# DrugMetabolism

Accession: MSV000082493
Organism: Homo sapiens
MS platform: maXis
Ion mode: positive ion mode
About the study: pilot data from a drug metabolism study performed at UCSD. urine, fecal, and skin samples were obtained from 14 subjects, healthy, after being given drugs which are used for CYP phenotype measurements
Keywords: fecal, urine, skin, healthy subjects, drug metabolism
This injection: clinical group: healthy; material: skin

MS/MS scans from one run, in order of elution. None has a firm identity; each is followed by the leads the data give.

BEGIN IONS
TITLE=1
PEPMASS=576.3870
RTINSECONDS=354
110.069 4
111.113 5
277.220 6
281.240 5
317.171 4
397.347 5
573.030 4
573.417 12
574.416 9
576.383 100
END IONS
No confident formula. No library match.

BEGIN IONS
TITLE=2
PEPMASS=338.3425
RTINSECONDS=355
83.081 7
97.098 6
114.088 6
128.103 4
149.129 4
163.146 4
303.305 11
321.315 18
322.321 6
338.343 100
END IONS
Tentatively the lipid FA 22:1 amide (C22H43NO, [M+H]+).
Peaks:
- m/z 338.343 C22H44NO+ precursor
- m/z 321.315 C22H41O+ (NH3 lost)
- m/z 303.305 C22H39+ (H2O + NH3 lost)
- m/z 163.146 C12H19+

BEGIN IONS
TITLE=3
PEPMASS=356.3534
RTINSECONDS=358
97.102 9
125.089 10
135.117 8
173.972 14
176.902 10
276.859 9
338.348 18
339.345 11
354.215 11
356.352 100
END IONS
Tentative composition C22H46NO2+.

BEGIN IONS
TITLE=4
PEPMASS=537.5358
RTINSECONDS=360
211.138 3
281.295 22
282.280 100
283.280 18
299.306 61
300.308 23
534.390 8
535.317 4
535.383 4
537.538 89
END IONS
Tentatively N-[2-(hexadecanoylamino)ethyl]hexadecanamide, CCCCCCCCCCCCCCCC(=O)NCCNC(=O)CCCCCCCCCCCCCCC or a related isomer (C34H68N2O2, [M+H]+). Likely class: Fatty Acyls. A better scan would help confirm this.
Peaks:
- m/z 537.538 C34H69N2O2+ precursor
- m/z 299.306 C18H39N2O+
- m/z 282.280 C18H36NO+
- m/z 281.295 C18H37N2+
Possible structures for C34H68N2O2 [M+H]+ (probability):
- N-[2-(hexadecanoylamino)ethyl]hexadecanamide, CCCCCCCCCCCCCCCC(=O)NCCNC(=O)CCCCCCCCCCCCCCC, p=0.63
- something else, p=0.37

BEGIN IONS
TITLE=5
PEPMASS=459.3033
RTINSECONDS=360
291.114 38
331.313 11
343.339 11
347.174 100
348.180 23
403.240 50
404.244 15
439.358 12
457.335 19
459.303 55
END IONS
Likely formula C28H43O3P ([M+H]+, ion C28H44O3P+). A better scan would help confirm this.
Peaks:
- m/z 459.303 C28H44O3P+ precursor
- m/z 403.240 C24H36O3P+ (C4H8 lost)
- m/z 347.174 C20H28O3P+
- m/z 291.114 C16H20O3P+
Possible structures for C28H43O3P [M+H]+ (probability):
- bis(2,4-ditert-butylphenyl) hydrogen phosphite, CC(C)(C)c1ccc(OP(O)Oc2ccc(C(C)(C)C)cc2C(C)(C)C)c(C(C)(C)C)c1, p=0.48
- bis(2,6-ditert-butylphenyl) hydrogen phosphite, CC(C)(C)c1cccc(C(C)(C)C)c1OP(O)Oc1c(C(C)(C)C)cccc1C(C)(C)C, p=0.03
- something else, p=0.49

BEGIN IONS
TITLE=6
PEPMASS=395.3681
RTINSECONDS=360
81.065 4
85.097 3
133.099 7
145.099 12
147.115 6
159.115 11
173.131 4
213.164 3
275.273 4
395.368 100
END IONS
Tentative composition C29H47+. Likely class: Steroids and steroid derivatives.
Peaks:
- m/z 395.368 C29H47+ precursor
- m/z 275.273 C20H35+
- m/z 213.164 C16H21+
- m/z 173.131 C13H17+
- m/z 159.115 C12H15+
- m/z 147.115 C11H15+
- m/z 133.099 C10H13+
Possible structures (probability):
- Ikshusterol, CCC(CCC(C)C1CCC2C3C(O)C=C4CC(O)CCC4(C)C3CCC12C)C(C)C as [M+H-2H2O]+, p=0.19
- Stigmast-4-ene-3,6-diol, CCC(CCC(C)C1CCC2C3CC(O)C4=CC(O)CCC4(C)C3CCC12C)C(C)C as [M+H-2H2O]+, p=0.04
- CCC(CCC(C)C1CCC2C3C=CC4=CC=CCC4(C)C3CCC12C)C(C)C as [M+H]+, p=0.04
- something else, p=0.73

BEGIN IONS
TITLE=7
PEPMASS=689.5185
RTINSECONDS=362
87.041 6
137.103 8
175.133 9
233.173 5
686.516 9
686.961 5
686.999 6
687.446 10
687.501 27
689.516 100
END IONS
Tentative composition C36H74NaO10+. Another ion of the same compound would help confirm this.

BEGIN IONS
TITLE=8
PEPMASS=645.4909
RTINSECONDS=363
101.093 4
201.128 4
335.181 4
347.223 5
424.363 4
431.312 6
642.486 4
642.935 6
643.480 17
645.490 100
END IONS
Tentative composition C34H70NaO9+. Another ion of the same compound would help confirm this.

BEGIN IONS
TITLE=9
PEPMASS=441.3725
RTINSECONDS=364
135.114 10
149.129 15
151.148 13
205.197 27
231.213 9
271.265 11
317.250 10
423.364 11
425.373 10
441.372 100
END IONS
Tentative composition C30H49O2+.

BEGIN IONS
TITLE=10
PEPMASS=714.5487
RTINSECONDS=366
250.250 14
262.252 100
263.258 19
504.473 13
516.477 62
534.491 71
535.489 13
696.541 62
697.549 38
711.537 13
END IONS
Tentatively the lipid HexCer 34:2;O3 (C40H75NO9, [M+H]+).
Peaks:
- m/z 696.541 C40H74NO8+ (H2O lost)
- m/z 535.489 C38H63O+
- m/z 534.491 C34H64NO3+
- m/z 516.477 C34H62NO2+
- m/z 504.473 C33H62NO2+
- m/z 262.252 C18H32N+
- m/z 250.250 C17H32N+

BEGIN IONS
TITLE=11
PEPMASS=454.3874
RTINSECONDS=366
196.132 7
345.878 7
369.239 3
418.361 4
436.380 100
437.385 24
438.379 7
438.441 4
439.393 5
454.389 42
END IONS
Tentative composition C27H52NO4+.
Peaks:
- m/z 454.389 C27H52NO4+ precursor
- m/z 436.380 C27H50NO3+ (H2O lost)
- m/z 196.132 C11H18NO2+

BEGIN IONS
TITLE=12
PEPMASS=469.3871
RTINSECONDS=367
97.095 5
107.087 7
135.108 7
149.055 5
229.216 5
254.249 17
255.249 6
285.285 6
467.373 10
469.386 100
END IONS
Tentative composition C26H54NaO5+. Another ion of the same compound would help confirm this.

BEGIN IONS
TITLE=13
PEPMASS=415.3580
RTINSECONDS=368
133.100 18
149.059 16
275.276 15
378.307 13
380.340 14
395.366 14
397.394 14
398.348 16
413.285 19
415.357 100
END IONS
Composition C28H47O2+; not identified further. A better scan would help confirm this.

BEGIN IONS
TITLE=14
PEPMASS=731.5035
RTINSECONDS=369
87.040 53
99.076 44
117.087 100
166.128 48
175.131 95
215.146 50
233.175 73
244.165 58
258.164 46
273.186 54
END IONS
Tentative composition C41H73NaO7P+. Another ion of the same compound would help confirm this.

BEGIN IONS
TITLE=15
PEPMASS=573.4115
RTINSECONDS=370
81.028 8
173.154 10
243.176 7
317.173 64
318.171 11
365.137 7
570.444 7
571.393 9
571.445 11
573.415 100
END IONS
Likely formula C33H58O6 ([M+Na]+, ion C33H58NaO6+). A better scan would help confirm this.
Peaks:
- m/z 573.415 C33H58NaO6+ precursor
- m/z 317.173 C17H26NaO4+
- m/z 173.154 C10H21O2+

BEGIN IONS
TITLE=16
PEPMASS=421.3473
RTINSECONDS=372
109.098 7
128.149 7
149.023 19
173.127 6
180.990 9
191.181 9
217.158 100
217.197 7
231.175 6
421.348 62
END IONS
Tentative composition C30H45O+. A better scan would help confirm this.
Peaks:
- m/z 421.348 C30H45O+ precursor
- m/z 231.175 C16H23O+
- m/z 217.158 C15H21O+

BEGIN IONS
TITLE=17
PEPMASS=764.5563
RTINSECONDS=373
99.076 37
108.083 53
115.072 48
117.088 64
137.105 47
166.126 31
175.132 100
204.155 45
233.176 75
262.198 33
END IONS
Tentative composition C42H79NNaO9+. Another ion of the same compound would help confirm this. Much of the strong signal is not assigned to this ion.

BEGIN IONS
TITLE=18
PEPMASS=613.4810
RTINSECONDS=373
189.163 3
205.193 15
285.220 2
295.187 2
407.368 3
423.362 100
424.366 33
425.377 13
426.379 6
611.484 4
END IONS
Tentative composition C39H65O5+.
Peaks:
- m/z 425.377 C30H49O+
- m/z 423.362 C30H47O+
- m/z 205.193 C15H25+

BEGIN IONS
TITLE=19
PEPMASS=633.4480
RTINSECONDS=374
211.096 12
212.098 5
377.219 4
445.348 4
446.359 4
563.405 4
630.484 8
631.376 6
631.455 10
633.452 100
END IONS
Tentative composition C39H62NaO5+. Another ion of the same compound would help confirm this.

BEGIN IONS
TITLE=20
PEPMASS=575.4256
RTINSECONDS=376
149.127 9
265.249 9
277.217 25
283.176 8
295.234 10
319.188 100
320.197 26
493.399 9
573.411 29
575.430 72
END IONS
Fragments with one fitting formula: 149.127 C6H17N2O2+. No confident formula. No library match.

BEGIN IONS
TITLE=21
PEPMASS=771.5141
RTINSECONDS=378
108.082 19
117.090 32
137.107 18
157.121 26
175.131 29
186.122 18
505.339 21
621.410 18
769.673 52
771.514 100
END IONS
Fragments with one fitting formula: 108.082 C7H10N+. No confident formula. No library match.

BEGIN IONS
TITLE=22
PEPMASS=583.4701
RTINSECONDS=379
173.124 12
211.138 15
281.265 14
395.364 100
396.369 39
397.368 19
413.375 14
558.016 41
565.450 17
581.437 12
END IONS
Tentative composition C38H63O4+. A better scan would help confirm this.

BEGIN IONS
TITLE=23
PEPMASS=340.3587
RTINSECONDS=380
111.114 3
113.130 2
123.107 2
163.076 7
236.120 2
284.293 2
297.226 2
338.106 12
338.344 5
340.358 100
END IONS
Tentative composition C22H46NO+. A better scan would help confirm this.

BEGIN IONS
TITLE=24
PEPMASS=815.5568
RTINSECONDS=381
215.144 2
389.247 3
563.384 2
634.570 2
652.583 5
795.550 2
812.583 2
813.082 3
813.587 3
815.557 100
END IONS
Tentative composition C46H81NaO8P+. Another ion of the same compound would help confirm this.

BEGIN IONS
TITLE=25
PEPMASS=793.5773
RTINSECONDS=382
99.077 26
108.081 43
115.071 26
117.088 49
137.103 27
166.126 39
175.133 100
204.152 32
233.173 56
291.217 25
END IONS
Tentative composition C46H82O8P+. Another ion of the same compound would help confirm this.

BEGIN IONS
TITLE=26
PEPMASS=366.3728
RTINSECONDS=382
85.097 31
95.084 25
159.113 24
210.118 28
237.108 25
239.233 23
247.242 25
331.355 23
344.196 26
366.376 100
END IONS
Composition C24H48NO+; not identified further. A better scan would help confirm this.

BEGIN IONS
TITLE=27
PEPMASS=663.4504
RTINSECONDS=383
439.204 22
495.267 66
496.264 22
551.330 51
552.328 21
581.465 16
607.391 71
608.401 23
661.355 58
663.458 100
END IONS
Tentatively Tris(2,4-di-tert-butylphenyl)phosphate, CC(C)(C)c1ccc(OP(=O)(Oc2ccc(C(C)(C)C)cc2C(C)(C)C)Oc2ccc(C(C)(C)C)cc2C(C)(C)C)c(C(C)(C)C)c1 or a related isomer (C42H63O4P, [M+H]+). Likely class: Organic phosphoric acids and derivatives.
Peaks:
- m/z 663.458 C42H64O4P+ precursor
- m/z 607.391 C38H56O4P+ (C4H8 lost)
- m/z 581.465 C42H61O+ (H3O3P lost)
- m/z 551.330 C34H48O4P+
- m/z 495.267 C30H40O4P+
- m/z 439.204 C26H32O4P+
Possible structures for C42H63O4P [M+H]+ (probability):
- Tris(2,4-di-tert-butylphenyl)phosphate, CC(C)(C)c1ccc(OP(=O)(Oc2ccc(C(C)(C)C)cc2C(C)(C)C)Oc2ccc(C(C)(C)C)cc2C(C)(C)C)c(C(C)(C)C)c1, p=0.44
- tris(2,6-ditert-butylphenyl) phosphate, CC(C)(C)c1cccc(C(C)(C)C)c1OP(=O)(Oc1c(C(C)(C)C)cccc1C(C)(C)C)Oc1c(C(C)(C)C)cccc1C(C)(C)C, p=0.04
- something else, p=0.52

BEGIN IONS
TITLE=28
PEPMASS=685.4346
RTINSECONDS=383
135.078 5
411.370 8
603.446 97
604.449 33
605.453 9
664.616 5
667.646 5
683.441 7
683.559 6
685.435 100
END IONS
Tentatively Tris(2,4-di-tert-butylphenyl)phosphate, CC(C)(C)c1ccc(OP(=O)(Oc2ccc(C(C)(C)C)cc2C(C)(C)C)Oc2ccc(C(C)(C)C)cc2C(C)(C)C)c(C(C)(C)C)c1 or a related isomer (C42H63O4P, [M+Na]+). Another ion of the same compound would help confirm this.
Peaks:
- m/z 685.435 C42H63NaO4P+ precursor
- m/z 603.446 C42H60NaO+ (H3O3P lost)

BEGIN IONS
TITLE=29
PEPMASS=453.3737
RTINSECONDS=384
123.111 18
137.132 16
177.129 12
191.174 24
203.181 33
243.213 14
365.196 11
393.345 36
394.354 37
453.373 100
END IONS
Composition C31H49O2+; not identified further. A better scan would help confirm this.

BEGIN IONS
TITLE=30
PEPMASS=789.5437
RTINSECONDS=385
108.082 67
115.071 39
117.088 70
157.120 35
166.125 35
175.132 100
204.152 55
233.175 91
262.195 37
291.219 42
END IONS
Tentative composition C46H78O8P+. Another ion of the same compound would help confirm this.

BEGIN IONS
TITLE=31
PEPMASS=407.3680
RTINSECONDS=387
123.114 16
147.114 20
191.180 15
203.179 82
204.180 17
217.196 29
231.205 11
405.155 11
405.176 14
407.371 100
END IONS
Ranked ion formulas (unconfirmed): C30H47+ (score 0.30, explains 37%). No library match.

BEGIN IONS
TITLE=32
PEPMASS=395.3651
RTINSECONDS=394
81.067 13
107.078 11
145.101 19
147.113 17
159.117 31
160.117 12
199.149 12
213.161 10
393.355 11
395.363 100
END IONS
Tentative composition C29H47+. A better scan would help confirm this.

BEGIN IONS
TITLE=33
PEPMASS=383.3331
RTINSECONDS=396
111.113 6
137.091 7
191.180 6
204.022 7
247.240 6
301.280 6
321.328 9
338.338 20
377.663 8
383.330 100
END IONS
Tentative composition C27H43O+. A better scan would help confirm this.

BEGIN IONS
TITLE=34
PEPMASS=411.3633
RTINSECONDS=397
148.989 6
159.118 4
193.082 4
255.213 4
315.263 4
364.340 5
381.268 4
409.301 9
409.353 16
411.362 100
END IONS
Tentative composition C29H47O+. A better scan would help confirm this.
